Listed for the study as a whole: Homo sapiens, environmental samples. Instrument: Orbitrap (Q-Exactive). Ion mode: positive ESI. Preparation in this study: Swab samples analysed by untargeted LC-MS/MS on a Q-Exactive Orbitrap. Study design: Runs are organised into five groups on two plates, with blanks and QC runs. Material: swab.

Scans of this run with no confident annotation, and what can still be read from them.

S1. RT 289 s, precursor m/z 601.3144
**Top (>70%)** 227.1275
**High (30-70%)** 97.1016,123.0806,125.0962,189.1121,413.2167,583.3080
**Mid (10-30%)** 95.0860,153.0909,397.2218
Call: Fragments with one fitting formula: 125.0962 C8H13O+, 123.0806 C8H11O+, 97.1016 C7H13+, 95.0860 C7H11+. No formula scored well. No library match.

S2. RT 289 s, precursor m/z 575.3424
**Top (>70%)** 125.0963 [C8H13O+],189.1121 [C9H17O4+],227.1276 [C12H19O4+]
**High (30-70%)** 97.1016 [C7H13+],369.2269 [C20H33O6+],387.2374 [C20H35O7+]
**Mid (10-30%)** 171.1015 [C9H15O3+],245.1382 [C12H21O5+],415.2322 [C21H35O8+],539.3210 [C29H47O9+]
Call: Best ion formula, uncertain: C29H51O11+.

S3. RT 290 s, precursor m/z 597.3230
**Top (>70%)** 597.3235 [precursor]
**Mid (10-30%)** 211.0939 [C9H16NaO4+],227.1275 [C12H19O4+],409.2188 [C20H34NaO7+]
**Low (<10%)** 97.1016 [C7H13+],125.0962 [C8H13O+],183.0993 [C8H16NaO3+],189.1120 [C9H17O4+],410.2224,437.2140 [C21H34NaO8+]
Call: Best ion formula, uncertain: C29H50NaO11+.

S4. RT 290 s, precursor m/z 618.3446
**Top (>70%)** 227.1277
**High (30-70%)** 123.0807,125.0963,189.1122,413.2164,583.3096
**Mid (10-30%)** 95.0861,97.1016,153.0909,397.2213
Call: Losses from the precursor: H2O + NH3 to 583.3096. Fragments with one fitting formula: 125.0963 C8H13O+, 123.0807 C8H11O+, 97.1016 C7H13+, 95.0861 C7H11+. No formula scored well. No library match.

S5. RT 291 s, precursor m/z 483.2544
**Top (>70%)** 483.2559 [precursor]
**Mid (10-30%)** 239.1253 [C11H20NaO4+],295.1513 [C14H24NaO5+]
**Low (<10%)** 95.0860 [C7H11+],97.1016 [C7H13+],107.0858 [C8H11+],125.0962 [C8H13O+],189.1148,211.0942 [C9H16NaO4+],267.1201 [C12H20NaO5+]
Call: Best ion formula, uncertain: C23H40NaO9+.

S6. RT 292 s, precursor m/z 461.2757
**Top (>70%)** 119.0858 [C9H11+],125.0963 [C8H13O+],189.1121 [C9H17O4+],227.1276 [C12H19O4+],230.2477,231.2511
**High (30-70%)** 97.1016 [C7H13+],245.1382 [C12H21O5+],273.1694 [C14H25O5+],443.2636 [C23H39O8+]
Call: C23H41O9+; most likely C23H40O9 as [M+H]+. No structure assigned.

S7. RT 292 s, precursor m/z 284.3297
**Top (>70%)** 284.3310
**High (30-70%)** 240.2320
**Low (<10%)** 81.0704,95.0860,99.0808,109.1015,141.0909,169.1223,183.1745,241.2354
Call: Ion formula C19H42N+; adduct and structure open. A better scan would help confirm this.

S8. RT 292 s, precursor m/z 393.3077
**Top (>70%)** 393.3085 [precursor]
**High (30-70%)** 126.0527 [C4H9NNaO2+],290.2451 [C17H33NNaO+],335.3029 [C19H40N2NaO+]
**Mid (10-30%)** 268.2632 [C17H34NO+],336.3062
**Low (<10%)** 127.0564,136.0524,269.2664,291.2485
Call: Likely Myristamidopropyl betaine, CCCCCCCCCCCCCC(=O)NCCC[N+](C)(C)CC(=O)[O-] or a close isomer (C21H42N2O3, [M+Na]+). Class: Carboxylic acids and derivatives.
Chance of each structure for C21H42N2O3 [M+Na]+: Myristamidopropyl betaine, CCCCCCCCCCCCCC(=O)NCCC[N+](C)(C)CC(=O)[O-] 0.73 | something else 0.27

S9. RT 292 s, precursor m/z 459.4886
**Top (>70%)** 230.2476 [C14H32NO+]
**Mid (10-30%)** 119.0857,231.2509
**Low (<10%)** 97.1016,125.0962 [C8H13O+],135.0804,189.1120,227.1276,245.1381,443.2635
Call: Best ion formula, uncertain: C28H63N2O2+. A better scan would help confirm this.

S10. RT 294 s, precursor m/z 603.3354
**Top (>70%)** 227.1276 [C12H19O4+]
**High (30-70%)** 97.1016 [C7H13+],125.0963 [C8H13O+],189.1121 [C9H17O4+],397.2219 [C21H33O7+],415.2325 [C21H35O8+]
**Mid (10-30%)** 153.0910 [C9H13O2+],171.1015 [C9H15O3+],228.1310,567.3159 [C30H47O10+]
Call: Best ion formula, uncertain: C30H51O12+.

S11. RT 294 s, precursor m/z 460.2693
**Top (>70%)** 119.0858 [C9H11+]
**Mid (10-30%)** 120.0891,125.0962 [C8H13O+],135.0805 [C9H11O+],227.1276 [C12H19O4+]
**Low (<10%)** 97.1016 [C7H13+],107.0859 [C8H11+],189.1121 [C9H17O4+],415.2112 [C24H31O6+],443.2635
Call: Best ion formula, uncertain: C26H38NO6+. A better scan would help confirm this.

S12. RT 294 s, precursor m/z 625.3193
**Top (>70%)** 625.3185 [precursor]
**Mid (10-30%)** 211.0940 [C9H16NaO4+],227.1275 [C12H19O4+],437.2139 [C21H34NaO8+]
**Low (<10%)** 97.1016 [C7H13+],107.0859 [C8H11+],125.0963 [C8H13O+],189.1122 [C9H17O4+],311.1262,438.2180
Call: Best ion formula, uncertain: C30H50NaO12+.

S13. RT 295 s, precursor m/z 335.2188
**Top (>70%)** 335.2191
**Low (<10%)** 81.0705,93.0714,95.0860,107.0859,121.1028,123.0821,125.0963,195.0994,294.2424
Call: Ion formula C18H32NaO4+; adduct and structure open.

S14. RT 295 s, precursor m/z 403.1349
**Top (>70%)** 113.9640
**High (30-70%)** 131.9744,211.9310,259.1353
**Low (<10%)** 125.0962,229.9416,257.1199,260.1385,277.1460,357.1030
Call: Reads as iron adduct ion (FeC16H31N2O4S+). A better scan would help confirm this.

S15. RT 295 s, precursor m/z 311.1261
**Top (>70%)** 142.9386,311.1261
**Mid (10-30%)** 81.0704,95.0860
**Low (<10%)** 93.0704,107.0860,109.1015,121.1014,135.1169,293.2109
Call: Fragments with one fitting formula: 135.1169 C10H15+, 121.1014 C9H13+, 109.1015 C8H13+, 107.0860 C8H11+, 95.0860 C7H11+, 93.0704 C7H9+, 81.0704 C6H9+. No formula scored well. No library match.

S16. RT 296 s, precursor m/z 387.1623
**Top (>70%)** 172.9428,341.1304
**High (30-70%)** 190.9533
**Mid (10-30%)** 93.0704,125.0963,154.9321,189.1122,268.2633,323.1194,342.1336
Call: Fragments with one fitting formula: 125.0963 C8H13O+, 93.0704 C7H9+. No formula scored well. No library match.

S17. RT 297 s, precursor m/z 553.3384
**Top (>70%)** 75.0447 [C3H7O2+],125.0962 [C8H13O+],131.0703 [C6H11O3+],159.1166 [C12H15+]
**High (30-70%)** 95.0860 [C7H11+],107.0859 [C8H11+],149.0827,173.1349,189.1146,227.1274 [C12H19O4+]
Call: Best ion formula, uncertain: C30H49O9+.

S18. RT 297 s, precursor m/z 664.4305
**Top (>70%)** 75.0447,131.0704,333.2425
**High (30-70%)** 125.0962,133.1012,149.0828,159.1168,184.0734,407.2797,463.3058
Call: Fragments with one fitting formula: 159.1168 C12H15+, 133.1012 C10H13+, 131.0704 C6H11O3+, 125.0962 C8H13O+, 75.0447 C3H7O2+. No formula scored well. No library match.

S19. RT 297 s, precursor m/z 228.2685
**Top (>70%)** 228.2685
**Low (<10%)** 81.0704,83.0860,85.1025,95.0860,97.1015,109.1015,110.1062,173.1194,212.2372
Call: Ion formula C15H34N+; adduct and structure open.

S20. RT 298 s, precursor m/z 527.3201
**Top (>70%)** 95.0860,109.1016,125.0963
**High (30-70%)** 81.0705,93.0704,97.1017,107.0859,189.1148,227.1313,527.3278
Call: Fragments with one fitting formula: 125.0963 C8H13O+, 109.1016 C8H13+, 107.0859 C8H11+, 97.1017 C7H13+, 95.0860 C7H11+, 93.0704 C7H9+, 81.0705 C6H9+. No formula scored well. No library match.

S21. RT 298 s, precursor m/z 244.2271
**Top (>70%)** 227.2004 [C14H27O2+],244.2270 [precursor]
**Mid (10-30%)** 85.1017 [C6H13+],95.0860 [C7H11+],109.1015 [C8H13+],183.1744 [C12H23O+],226.2164 [C14H28NO+],228.2036
**Low (<10%)** 81.0705 [C6H9+],83.0861 [C6H11+]
Call: Tentatively N-lauroylethanolamine, CCCCCCCCCCCC(=O)NCCO or a related isomer (C14H29NO2, [M+H]+). Class: Organonitrogen compounds.
Chance of each structure for C14H29NO2 [M+H]+: N-lauroylethanolamine, CCCCCCCCCCCC(=O)NCCO 0.52 | N-(3-hydroxypropyl)undecanamide, CCCCCCCCCCC(=O)NCCCO 0.11 | 2-aminoethyl dodecanoate, CCCCCCCCCCCC(=O)OCCN 0.05 | something else 0.32

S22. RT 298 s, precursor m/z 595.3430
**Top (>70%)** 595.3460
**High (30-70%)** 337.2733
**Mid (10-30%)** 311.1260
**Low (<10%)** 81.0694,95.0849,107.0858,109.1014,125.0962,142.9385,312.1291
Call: Fragments with one fitting formula: 125.0962 C8H13O+, 109.1014 C8H13+, 107.0858 C8H11+, 95.0849 C7H11+, 81.0694 C6H9+. No formula scored well. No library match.

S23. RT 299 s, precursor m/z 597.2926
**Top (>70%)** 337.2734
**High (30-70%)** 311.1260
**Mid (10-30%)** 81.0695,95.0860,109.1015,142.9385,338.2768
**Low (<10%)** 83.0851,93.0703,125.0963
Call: Fragments with one fitting formula: 125.0963 C8H13O+, 109.1015 C8H13+, 95.0860 C7H11+, 93.0703 C7H9+, 83.0851 C6H11+, 81.0695 C6H9+. No formula scored well. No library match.

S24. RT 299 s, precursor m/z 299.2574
**Top (>70%)** 95.0860 [C7H11+],268.2634
**High (30-70%)** 81.0705 [C6H9+],83.0861 [C6H11+],97.1016 [C7H13+],109.1015 [C8H13+],240.2320,281.2112
**Mid (10-30%)** 111.1172 [C8H15+],282.2786
Call: Ion formula C18H35O3+; adduct and structure open.
Chance of each structure for C18H34O3 [M+H]+: FA 18:1+1O, CCCCCCCCC1OC1CCCCCCCC(=O)O 0.23 | something else 0.77

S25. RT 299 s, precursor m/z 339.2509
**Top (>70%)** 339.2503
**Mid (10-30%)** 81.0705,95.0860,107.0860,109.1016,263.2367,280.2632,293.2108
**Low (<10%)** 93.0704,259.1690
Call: Fragments with one fitting formula: 109.1016 C8H13+, 107.0860 C8H11+, 95.0860 C7H11+, 93.0704 C7H9+, 81.0705 C6H9+. No formula scored well. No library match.

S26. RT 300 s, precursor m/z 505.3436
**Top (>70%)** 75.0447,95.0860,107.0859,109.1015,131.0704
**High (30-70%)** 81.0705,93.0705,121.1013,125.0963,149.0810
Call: Formula candidates: C30H50O4P+, score 0.80. If right, neutral C30H49O4P, [M+H]+. If C30H50O4P+: fragments: 125.0963 C8H13O+, 121.1013 C9H13+, 109.1015 C8H13+, 107.0859 C8H11+, 95.0860 C7H11+, 93.0705 C7H9+, 81.0705 C6H9+. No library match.

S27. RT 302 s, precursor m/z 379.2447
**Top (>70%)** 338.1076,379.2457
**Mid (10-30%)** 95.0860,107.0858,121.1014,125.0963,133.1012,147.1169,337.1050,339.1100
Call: Fragments with one fitting formula: 147.1169 C11H15+, 133.1012 C10H13+, 125.0963 C8H13O+, 121.1014 C9H13+, 107.0858 C8H11+, 95.0860 C7H11+. No formula scored well. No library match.

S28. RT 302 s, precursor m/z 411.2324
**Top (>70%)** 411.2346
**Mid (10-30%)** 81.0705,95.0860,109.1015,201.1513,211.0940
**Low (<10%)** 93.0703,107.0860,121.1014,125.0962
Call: Fragments with one fitting formula: 125.0962 C8H13O+, 121.1014 C9H13+, 109.1015 C8H13+, 107.0860 C8H11+, 95.0860 C7H11+, 93.0703 C7H9+, 81.0705 C6H9+. No formula scored well. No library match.

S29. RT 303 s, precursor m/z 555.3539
**Top (>70%)** 75.0447 [C3H7O2+],131.0703 [C6H11O3+]
**High (30-70%)** 129.0547 [C6H9O3+],149.0808 [C6H13O4+],333.2422 [C21H33O3+]
**Mid (10-30%)** 87.0446 [C4H7O2+],147.1167 [C11H15+],159.1167 [C12H15+],161.1324 [C12H17+],241.1949 [C18H25+]
Call: Best ion formula, uncertain: C30H51O9+. A better scan would help confirm this.

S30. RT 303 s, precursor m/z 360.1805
**Top (>70%)** 149.0597 [C9H9O2+]
**High (30-70%)** 106.0502
**Mid (10-30%)** 105.0338 [C7H5O+],150.0630
**Low (<10%)** 81.0704 [C6H9+],95.0860 [C7H11+],107.0859 [C8H11+],109.1015 [C8H13+],121.1013 [C9H13+],125.0963 [C8H13O+]
Call: Best ion formula, uncertain: C20H26NO5+. A better scan would help confirm this.
